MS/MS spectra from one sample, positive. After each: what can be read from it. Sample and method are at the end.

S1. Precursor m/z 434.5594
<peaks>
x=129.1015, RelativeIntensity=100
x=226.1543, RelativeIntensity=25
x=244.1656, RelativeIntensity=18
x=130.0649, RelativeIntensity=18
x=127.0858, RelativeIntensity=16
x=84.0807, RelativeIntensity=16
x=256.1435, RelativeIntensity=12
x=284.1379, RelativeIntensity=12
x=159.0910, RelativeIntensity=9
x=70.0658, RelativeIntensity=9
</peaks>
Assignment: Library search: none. Formula: undetermined. Low-mass fragments fit 159.0910 C10H11N2+, 130.0649 C9H8N+, 84.0807 C5H10N+, 70.0658 C4H8N+. Possible markers: 130.0649 (indole methylene), 84.0807 (lysine or pipecolate immonium). Elutes at 189 s.

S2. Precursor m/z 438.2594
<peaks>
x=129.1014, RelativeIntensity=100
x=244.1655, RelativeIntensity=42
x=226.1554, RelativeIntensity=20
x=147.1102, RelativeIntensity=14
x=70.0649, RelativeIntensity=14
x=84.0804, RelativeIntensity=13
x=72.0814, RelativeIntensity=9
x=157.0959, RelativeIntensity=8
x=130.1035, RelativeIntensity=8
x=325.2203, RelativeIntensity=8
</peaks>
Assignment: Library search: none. Formula: undetermined. Low-mass fragments fit 84.0804 C5H10N+, 72.0814 C4H10N+, 70.0649 C4H8N+. Elutes at 191 s.

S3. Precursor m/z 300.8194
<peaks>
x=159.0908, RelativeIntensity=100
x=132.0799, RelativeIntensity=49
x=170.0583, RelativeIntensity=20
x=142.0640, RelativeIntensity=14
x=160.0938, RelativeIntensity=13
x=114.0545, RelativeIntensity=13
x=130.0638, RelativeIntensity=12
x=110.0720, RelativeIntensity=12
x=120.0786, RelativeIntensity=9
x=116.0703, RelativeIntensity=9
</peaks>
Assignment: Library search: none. Formula: undetermined. Elutes at 197 s.

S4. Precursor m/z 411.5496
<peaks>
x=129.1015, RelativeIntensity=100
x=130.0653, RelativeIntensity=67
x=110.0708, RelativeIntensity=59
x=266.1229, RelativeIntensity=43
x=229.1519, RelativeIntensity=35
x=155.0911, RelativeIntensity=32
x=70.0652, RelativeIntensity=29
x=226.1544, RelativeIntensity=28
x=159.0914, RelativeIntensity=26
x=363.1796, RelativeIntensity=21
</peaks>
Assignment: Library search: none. Formula: undetermined. Low-mass fragments fit 159.0914 C10H11N2+, 130.0653 C9H8N+, 110.0708 C5H8N3+, 70.0652 C4H8N+. Possible markers: 159.0914 (tryptophan immonium), 130.0653 (indole methylene), 110.0708 (histidine immonium). Elutes at 186 s.

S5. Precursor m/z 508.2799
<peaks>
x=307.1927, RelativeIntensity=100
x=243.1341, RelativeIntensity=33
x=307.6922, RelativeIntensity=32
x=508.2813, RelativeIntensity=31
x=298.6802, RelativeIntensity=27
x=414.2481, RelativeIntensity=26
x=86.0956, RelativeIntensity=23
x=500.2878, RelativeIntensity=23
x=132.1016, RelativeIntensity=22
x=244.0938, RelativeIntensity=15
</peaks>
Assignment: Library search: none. Formula: undetermined. Low-mass fragments fit 86.0956 C5H12N+. Possible markers: 86.0956 (leucine or isoleucine immonium). Elutes at 170 s.

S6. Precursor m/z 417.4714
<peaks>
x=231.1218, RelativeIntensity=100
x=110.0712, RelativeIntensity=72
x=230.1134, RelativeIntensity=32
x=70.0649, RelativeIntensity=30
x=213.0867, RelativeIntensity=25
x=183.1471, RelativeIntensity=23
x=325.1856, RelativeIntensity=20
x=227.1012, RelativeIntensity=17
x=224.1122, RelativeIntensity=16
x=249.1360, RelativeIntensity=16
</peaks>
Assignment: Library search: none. Formula: undetermined. Low-mass fragments fit 70.0649 C4H8N+. Possible markers: 70.0649 (proline immonium). Elutes at 191 s.

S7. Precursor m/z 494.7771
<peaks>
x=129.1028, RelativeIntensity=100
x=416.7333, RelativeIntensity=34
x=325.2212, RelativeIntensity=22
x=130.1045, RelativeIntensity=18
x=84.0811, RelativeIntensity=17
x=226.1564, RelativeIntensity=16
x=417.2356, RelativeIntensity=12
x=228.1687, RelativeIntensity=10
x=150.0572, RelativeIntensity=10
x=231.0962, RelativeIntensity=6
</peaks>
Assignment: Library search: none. Formula: undetermined. Low-mass fragments fit 129.1028 C6H13N2O+, 84.0811 C5H10N+. Possible markers: 84.0811 (lysine or pipecolate immonium). Elutes at 185 s.

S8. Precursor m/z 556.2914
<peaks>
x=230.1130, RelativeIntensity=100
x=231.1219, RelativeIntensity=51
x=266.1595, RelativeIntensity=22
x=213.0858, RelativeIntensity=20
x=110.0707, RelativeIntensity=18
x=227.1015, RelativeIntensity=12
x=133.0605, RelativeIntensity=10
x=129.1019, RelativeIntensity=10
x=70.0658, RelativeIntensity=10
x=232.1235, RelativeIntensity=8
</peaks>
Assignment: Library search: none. Formula: undetermined. Low-mass fragments fit 110.0707 C5H8N3+, 70.0658 C4H8N+. Possible markers: 110.0707 (histidine immonium). Elutes at 189 s.

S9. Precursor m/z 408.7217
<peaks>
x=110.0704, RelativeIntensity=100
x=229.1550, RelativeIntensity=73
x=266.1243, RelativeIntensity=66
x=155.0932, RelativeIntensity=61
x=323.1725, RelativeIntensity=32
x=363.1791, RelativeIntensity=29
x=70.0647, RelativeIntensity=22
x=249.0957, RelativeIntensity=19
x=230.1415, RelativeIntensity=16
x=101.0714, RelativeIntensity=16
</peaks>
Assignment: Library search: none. Formula: undetermined. Low-mass fragments fit 101.0714 C4H9N2O+, 70.0647 C4H8N+. Possible markers: 70.0647 (proline immonium). Elutes at 181 s.

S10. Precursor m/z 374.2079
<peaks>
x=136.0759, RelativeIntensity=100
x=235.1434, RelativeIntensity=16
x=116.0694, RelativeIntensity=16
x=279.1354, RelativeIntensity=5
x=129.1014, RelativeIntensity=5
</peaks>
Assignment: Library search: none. Ranked ion formulas (unconfirmed): C20H28N3O4+, score 0.60. Top candidate: [M+H]+ of C20H27N3O4. Under C20H28N3O4+: peaks explained: 279.1354 C14H19N2O4+, 235.1434 C13H19N2O2+, 136.0759 C8H10NO+, 129.1014 C6H13N2O+, 116.0694 C5H10NO2+. Elutes at 102 s.

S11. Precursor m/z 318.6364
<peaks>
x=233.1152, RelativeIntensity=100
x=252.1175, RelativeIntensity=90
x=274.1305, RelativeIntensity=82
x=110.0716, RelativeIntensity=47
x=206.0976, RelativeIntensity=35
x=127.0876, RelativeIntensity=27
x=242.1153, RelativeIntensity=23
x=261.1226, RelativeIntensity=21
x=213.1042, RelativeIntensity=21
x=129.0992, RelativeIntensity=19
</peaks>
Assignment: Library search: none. Formula: undetermined. Elutes at 183 s.

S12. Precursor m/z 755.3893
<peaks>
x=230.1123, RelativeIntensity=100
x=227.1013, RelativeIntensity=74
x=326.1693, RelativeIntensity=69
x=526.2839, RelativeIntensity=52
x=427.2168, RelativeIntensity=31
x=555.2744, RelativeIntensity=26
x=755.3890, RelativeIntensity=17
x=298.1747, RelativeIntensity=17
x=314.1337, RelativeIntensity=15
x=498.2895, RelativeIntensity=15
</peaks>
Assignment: Ion C33H55N8O12+, likely [M+H]+ of C33H54N8O12; structure open. Elutes at 200 s.
Peak formulas, by exact mass: 755.3890: C33H55N8O12+ precursor; 298.1747: C14H24N3O4+

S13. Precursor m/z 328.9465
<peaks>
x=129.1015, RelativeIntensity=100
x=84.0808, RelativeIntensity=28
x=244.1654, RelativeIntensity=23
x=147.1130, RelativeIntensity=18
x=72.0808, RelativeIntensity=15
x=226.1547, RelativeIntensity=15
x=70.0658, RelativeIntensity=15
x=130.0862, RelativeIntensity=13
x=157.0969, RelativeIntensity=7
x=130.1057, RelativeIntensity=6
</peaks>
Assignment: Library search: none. Formula: undetermined. Low-mass fragments fit 84.0808 C5H10N+, 72.0808 C4H10N+, 70.0658 C4H8N+. Possible markers: 84.0808 (lysine or pipecolate immonium), 70.0658 (proline immonium). Elutes at 191 s.

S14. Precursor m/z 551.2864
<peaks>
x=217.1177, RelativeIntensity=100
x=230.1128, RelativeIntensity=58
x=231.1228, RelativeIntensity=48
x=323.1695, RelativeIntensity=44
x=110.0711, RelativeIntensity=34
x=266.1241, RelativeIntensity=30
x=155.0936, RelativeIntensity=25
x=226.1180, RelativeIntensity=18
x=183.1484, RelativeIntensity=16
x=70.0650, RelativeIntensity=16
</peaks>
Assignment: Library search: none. Formula: undetermined. Low-mass fragments fit 70.0650 C4H8N+. Possible markers: 70.0650 (proline immonium). Elutes at 190 s.

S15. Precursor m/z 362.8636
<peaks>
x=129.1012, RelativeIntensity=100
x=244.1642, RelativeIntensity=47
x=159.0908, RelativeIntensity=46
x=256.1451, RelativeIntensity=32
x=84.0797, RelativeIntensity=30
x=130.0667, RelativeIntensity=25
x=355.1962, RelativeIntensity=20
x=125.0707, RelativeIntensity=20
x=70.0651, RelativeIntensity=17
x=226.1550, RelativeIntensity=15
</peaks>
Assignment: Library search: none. Formula: undetermined. Low-mass fragments fit 84.0797 C5H10N+, 70.0651 C4H8N+. Possible markers: 84.0797 (lysine or pipecolate immonium), 70.0651 (proline immonium). Elutes at 187 s.

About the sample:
Source given for the study: food metagenome
Instrument: maXis
Method: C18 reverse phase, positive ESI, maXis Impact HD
Extract: ethanol-water
Material: food
Dataset: GFOP - Food - Plate1-26;28
Keywords: Food, Global FoodOmics, GFOP, Beverage
